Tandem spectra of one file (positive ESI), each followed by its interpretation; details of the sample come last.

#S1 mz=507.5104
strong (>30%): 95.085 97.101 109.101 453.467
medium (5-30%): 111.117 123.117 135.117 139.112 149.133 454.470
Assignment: Tentative formulas, best first: C34H67O2+ (93% of fragment height). If C34H67O2+: fragment formulas: 453.467 C30H61O2+, 149.133 C11H17+, 139.112 C9H15O+, 135.117 C10H15+, 123.117 C9H15+, 111.117 C8H15+, 109.101 C8H13+, 97.101 C7H13+, 95.085 C7H11+. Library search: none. Retention time: 65.8 min.

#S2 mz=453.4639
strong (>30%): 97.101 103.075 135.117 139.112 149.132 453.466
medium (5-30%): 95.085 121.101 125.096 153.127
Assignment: Best ion formula, uncertain: C30H61O2+. Likely class: Fatty Acyls. Retention time: 65.8 min.
Peak formulas, by exact mass: 453.466 precursor; 153.127 C10H17O+; 149.132 C11H17+; 139.112 C9H15O+; 135.117 C10H15+; 125.096 C8H13O+; 121.101 C9H13+; 103.075 C5H11O2+; 97.101 C7H13+; 95.085 C7H11+

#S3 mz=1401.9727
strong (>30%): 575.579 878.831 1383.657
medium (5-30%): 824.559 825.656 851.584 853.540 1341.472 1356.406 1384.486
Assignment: Best ion formula, uncertain: C77H143O17P2+. This ion alone may not settle the call. Some main peaks are unassigned, so the spectrum may be mixed. Retention time: 65.8 min.

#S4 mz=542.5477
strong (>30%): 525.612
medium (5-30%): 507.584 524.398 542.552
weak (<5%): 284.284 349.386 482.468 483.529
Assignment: Best ion formula, uncertain: C34H72NO3+. A better scan would help confirm this. Some main peaks are unassigned, so the spectrum may be mixed. Retention time: 65.9 min.

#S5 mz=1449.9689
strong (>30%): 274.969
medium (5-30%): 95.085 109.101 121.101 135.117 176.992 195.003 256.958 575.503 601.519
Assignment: Best ion formula, uncertain: C79H144NaO17P2+. Retention time: 65.9 min.
Peak formulas, by exact mass: 274.969 C3H10NaO9P2+; 256.958 C3H8NaO8P2+; 195.003 C3H9NaO6P+; 176.992 C3H7NaO5P+; 135.117 C10H15+; 121.101 C9H13+; 109.101 C8H13+; 95.085 C7H11+

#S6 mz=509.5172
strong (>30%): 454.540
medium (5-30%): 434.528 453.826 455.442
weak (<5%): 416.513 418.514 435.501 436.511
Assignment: Likely inorganic or metal-containing ion. Retention time: 66.0 min.

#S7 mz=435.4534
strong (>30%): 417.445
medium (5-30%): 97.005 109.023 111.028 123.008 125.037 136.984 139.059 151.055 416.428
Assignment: Best ion formula, uncertain: C30H59O+. Retention time: 66.0 min.
Peak formulas, by exact mass: 417.445 C30H57+ (loss of H2O)
Chance of each structure for C30H58O [M+H]+: triaconta-21,24-dien-11-ol, CCCCCC=CCC=CCCCCCCCCCC(O)CCCCCCCCCC (0.15); triaconta-21,24-dien-13-ol, CCCCCC=CCC=CCCCCCCCC(O)CCCCCCCCCCCC (0.12); not listed (0.73)

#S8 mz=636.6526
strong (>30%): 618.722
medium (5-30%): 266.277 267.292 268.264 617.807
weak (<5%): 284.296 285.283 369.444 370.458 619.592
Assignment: Likely inorganic or metal-containing ion. Retention time: 66.0 min.

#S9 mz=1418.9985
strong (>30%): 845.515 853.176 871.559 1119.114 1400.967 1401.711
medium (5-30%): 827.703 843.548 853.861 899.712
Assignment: Best ion formula, uncertain: C77H146NO17P2+. Some main peaks are unassigned, so the spectrum may be mixed. Retention time: 66.1 min.

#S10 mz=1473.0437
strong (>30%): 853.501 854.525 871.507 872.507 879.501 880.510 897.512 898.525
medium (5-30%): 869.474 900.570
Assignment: Best ion formula, uncertain: C81H152NO17P2+. A better scan would help confirm this. Some main peaks are unassigned, so the spectrum may be mixed. Retention time: 66.1 min.

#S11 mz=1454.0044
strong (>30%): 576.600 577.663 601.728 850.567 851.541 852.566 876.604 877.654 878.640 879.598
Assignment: Best ion formula, uncertain: C81H147O17P2+. This ion alone may not settle the call. Some main peaks are unassigned, so the spectrum may be mixed. Retention time: 66.1 min.

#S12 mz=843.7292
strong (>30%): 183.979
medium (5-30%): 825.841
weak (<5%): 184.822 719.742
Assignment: Best ion formula, uncertain: C49H100N2O6P+. Retention time: 66.2 min.

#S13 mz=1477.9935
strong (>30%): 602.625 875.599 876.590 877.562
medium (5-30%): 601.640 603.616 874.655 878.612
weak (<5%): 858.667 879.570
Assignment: Best ion formula, uncertain: C81H148NaO17P2+. A better scan would help confirm this. Some main peaks are unassigned, so the spectrum may be mixed. Retention time: 66.3 min.

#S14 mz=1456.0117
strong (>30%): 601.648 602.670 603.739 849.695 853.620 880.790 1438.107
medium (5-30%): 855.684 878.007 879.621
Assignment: Best ion formula, uncertain: C81H149O17P2+. This ion alone may not settle the call. Some main peaks are unassigned, so the spectrum may be mixed. Retention time: 66.3 min.

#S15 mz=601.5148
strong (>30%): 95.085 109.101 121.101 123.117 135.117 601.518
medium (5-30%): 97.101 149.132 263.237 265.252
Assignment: C39H69O4+; most likely C39H70O5 as [M+H-H2O]+. No structure assigned. Retention time: 66.3 min.
Peak formulas, by exact mass: 601.518 precursor; 265.252 C18H33O+; 263.237 C18H31O+; 149.132 C11H17+; 135.117 C10H15+; 123.117 C9H15+; 121.101 C9H13+; 109.101 C8H13+; 97.101 C7H13+; 95.085 C7H11+

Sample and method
Sample origin: Homo sapiens
Acquired on: LTQ Orbitrap Velos
Study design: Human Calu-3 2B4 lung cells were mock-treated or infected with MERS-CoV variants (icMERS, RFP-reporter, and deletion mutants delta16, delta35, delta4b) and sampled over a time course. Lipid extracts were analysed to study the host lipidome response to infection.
Method: lipidomics, positive mode
Material: Calu-3 2B4 cells
Treatment: MERS-CoV expressing RFP infection
Time: 7 hours
Title: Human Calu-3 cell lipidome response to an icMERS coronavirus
